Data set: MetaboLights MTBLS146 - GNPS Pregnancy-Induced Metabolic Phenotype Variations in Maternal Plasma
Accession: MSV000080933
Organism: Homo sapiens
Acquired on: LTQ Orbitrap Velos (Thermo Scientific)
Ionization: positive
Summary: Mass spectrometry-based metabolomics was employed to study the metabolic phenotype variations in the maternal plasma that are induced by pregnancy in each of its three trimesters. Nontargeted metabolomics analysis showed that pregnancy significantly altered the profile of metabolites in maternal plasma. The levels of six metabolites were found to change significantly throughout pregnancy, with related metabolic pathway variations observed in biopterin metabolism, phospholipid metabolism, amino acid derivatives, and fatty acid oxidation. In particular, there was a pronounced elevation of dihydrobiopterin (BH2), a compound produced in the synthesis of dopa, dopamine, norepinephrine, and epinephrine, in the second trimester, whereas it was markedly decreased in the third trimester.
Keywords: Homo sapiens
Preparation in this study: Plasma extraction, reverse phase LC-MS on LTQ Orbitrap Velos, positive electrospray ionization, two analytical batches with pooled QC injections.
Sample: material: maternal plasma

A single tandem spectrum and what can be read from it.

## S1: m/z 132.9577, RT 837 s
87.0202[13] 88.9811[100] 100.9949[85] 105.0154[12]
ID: Reads as inorganic or metal-containing ion. A better scan would help confirm this. Confidence 0.73.
